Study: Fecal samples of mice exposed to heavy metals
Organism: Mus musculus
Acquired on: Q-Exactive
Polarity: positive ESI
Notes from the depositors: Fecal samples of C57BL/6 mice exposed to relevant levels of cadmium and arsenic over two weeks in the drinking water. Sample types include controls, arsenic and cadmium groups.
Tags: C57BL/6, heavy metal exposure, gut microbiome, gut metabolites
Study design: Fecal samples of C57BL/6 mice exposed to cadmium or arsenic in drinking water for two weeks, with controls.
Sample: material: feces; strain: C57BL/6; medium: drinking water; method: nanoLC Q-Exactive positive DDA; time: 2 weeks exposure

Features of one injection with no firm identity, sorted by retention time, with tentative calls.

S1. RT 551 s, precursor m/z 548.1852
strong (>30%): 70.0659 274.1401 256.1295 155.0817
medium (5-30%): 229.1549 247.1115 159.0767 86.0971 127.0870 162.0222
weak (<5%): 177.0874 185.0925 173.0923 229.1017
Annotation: Fragments with one fitting formula: 159.0767 C6H11N2O3+, 86.0971 C5H12N+, 70.0659 C4H8N+. Possible markers: 70.0659 (proline immonium). Formula: undetermined. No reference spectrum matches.

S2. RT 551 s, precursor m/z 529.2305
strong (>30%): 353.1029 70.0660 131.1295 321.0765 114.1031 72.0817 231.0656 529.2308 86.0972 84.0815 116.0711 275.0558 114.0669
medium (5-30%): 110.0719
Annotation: Ion formula probably C26H33N4O8+.
Peaks:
70.0660 = C4H8N+
72.0817 = C4H10N+
84.0815 = C5H10N+
86.0972 = C5H12N+
110.0719 = C5H8N3+
114.0669 = C4H8N3O+
114.1031 = C5H12N3+
116.0711 = C5H10NO2+
131.1295 = C5H15N4+
231.0656 = C13H11O4+
275.0558 = C14H11O6+
321.0765 = C19H13O5+
353.1029 = C20H17O6+
529.2308 = C26H33N4O8+ precursor

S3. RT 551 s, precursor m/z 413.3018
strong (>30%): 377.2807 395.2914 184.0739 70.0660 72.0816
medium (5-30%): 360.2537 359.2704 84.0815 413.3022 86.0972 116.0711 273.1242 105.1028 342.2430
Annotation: Precursor loses H2O to 395.2914, 2 H2O to 377.2807, 3 H2O to 359.2704. Fragments with one fitting formula: 116.0711 C5H10NO2+, 105.1028 C4H13N2O+, 86.0972 C5H12N+, 84.0815 C5H10N+, 72.0816 C4H10N+, 70.0660 C4H8N+. Possible markers: 84.0815 (lysine or pipecolate immonium), 70.0660 (proline immonium). Formula: undetermined. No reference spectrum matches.

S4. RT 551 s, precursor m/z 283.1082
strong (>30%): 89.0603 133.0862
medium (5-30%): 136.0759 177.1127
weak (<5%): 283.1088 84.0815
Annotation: Ion formula probably C16H15N2O3+. The call may need more than this one scan.
Chance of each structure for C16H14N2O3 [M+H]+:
CC(O)=C1C(=O)C2Cc3c([nH]c4ccccc34)CN2C1=O 0.10
not listed 0.90
Peaks:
136.0759 = C8H10NO+
283.1088 = C16H15N2O3+ precursor

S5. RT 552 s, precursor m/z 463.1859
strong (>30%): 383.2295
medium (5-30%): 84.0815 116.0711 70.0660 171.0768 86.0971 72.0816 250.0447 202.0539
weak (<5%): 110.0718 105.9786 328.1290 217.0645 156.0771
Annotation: Precursor loses SO3 to 383.2295. Fragments with one fitting formula: 171.0768 C7H11N2O3+, 116.0711 C5H10NO2+, 86.0971 C5H12N+, 84.0815 C5H10N+, 72.0816 C4H10N+, 70.0660 C4H8N+. Possible markers: 84.0815 (lysine or pipecolate immonium), 70.0660 (proline immonium). Ranked ion formulas (unconfirmed): C18H31N4O8S+ (score 0.10, explains 96%). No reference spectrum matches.

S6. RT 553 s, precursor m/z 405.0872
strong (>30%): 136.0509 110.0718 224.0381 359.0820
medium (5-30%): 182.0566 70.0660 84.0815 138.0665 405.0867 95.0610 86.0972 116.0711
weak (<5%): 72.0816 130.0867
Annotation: Precursor loses CH2O2 to 359.0820. Ranked ion formulas (unconfirmed): C17H17N4O6S+ (score 0.51, explains 95%). Top candidate: [M+H]+ of C17H16N4O6S. Under C17H17N4O6S+: fragment formulas: 359.0820 C16H15N4O4S+, 224.0381 C10H10NO3S+, 182.0566 C7H8N3O3+, 138.0665 C6H8N3O+, 136.0509 C6H6N3O+, 116.0711 C5H10NO2+, 110.0718 C5H8N3+, 95.0610 C5H7N2+, 84.0815 C5H10N+, 72.0816 C4H10N+, 70.0660 C4H8N+. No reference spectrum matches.

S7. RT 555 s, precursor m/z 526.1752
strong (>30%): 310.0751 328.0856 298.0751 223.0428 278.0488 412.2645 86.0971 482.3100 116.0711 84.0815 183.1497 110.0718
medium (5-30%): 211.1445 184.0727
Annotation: Fragments with one fitting formula: 116.0711 C5H10NO2+, 110.0718 C5H8N3+, 86.0971 C5H12N+, 84.0815 C5H10N+. Possible markers: 110.0718 (histidine immonium), 84.0815 (lysine or pipecolate immonium). Formula: undetermined. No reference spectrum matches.

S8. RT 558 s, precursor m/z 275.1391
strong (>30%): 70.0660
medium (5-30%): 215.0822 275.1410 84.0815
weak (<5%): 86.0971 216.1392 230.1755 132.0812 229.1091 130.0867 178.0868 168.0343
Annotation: C15H19N2O3+; most likely C15H18N2O3 as [M+H]+. No structure assigned. Class: Carboxylic acids and derivatives.
Peaks:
70.0660 = C4H8N+
84.0815 = C5H10N+
86.0971 = C5H12N+
215.0822 = C12H11N2O2+
275.1410 = C15H19N2O3+ precursor

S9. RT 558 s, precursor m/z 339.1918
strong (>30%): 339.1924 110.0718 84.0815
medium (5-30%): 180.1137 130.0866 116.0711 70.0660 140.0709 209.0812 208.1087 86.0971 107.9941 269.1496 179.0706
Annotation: Fragments with one fitting formula: 116.0711 C5H10NO2+, 110.0718 C5H8N3+, 86.0971 C5H12N+, 84.0815 C5H10N+, 70.0660 C4H8N+. Possible markers: 110.0718 (histidine immonium), 86.0971 (leucine or isoleucine immonium), 84.0815 (lysine or pipecolate immonium). Formula: undetermined. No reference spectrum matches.

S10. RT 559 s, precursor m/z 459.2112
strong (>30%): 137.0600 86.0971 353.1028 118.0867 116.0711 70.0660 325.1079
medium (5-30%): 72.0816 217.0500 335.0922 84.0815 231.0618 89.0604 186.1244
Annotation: Fragments with one fitting formula: 118.0867 C5H12NO2+, 116.0711 C5H10NO2+, 89.0604 C4H9O2+, 86.0971 C5H12N+, 84.0815 C5H10N+, 72.0816 C4H10N+, 70.0660 C4H8N+. Possible markers: 89.0604 (polyethylene glycol unit), 84.0815 (lysine or pipecolate immonium), 70.0660 (proline immonium). Formula: undetermined. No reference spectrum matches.

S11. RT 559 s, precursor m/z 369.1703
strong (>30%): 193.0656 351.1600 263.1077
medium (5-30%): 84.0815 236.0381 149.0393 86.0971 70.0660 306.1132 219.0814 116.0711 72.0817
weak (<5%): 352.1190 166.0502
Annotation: Ion formula probably C14H29N2O7S+. This ion alone may not settle the call.
Peaks:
70.0660 = C4H8N+
72.0817 = C4H10N+
84.0815 = C5H10N+
86.0971 = C5H12N+
116.0711 = C5H10NO2+
166.0502 = C8H8NO3+
219.0814 = C8H15N2O3S+
263.1077 = C10H19N2O4S+
351.1600 = C14H27N2O6S+

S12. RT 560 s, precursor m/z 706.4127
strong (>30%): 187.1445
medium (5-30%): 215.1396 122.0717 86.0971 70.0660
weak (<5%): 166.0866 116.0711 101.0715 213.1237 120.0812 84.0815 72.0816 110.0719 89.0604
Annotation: Fragments with one fitting formula: 122.0717 C6H8N3+, 86.0971 C5H12N+, 70.0660 C4H8N+. Formula: undetermined. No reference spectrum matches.

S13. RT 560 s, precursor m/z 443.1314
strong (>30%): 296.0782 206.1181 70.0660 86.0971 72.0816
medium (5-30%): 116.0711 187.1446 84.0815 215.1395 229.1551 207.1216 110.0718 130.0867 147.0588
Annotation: Fragments with one fitting formula: 116.0711 C5H10NO2+, 110.0718 C5H8N3+, 86.0971 C5H12N+, 84.0815 C5H10N+, 72.0816 C4H10N+, 70.0660 C4H8N+. Possible markers: 86.0971 (leucine or isoleucine immonium), 84.0815 (lysine or pipecolate immonium), 70.0660 (proline immonium). Ranked ion formulas (unconfirmed): C19H19N6O7+ (score 0.21, explains 97%). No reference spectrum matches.

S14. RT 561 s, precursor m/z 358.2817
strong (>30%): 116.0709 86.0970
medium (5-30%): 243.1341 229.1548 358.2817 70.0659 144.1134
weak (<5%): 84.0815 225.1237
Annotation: Fragments with one fitting formula: 144.1134 C6H14N3O+, 116.0709 C5H10NO2+, 86.0970 C5H12N+, 70.0659 C4H8N+. Possible markers: 86.0970 (leucine or isoleucine immonium). Ranked ion formulas (unconfirmed): C17H36N5O3+ (score 0.48, explains 88%). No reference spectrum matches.

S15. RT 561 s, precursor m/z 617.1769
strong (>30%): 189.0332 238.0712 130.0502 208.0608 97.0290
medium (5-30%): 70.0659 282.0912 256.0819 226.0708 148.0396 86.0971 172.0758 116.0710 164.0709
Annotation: Fragments with one fitting formula: 130.0502 C5H8NO3+, 116.0710 C5H10NO2+, 97.0290 C5H5O2+, 86.0971 C5H12N+, 70.0659 C4H8N+. Possible markers: 70.0659 (proline immonium). Formula: undetermined. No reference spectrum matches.
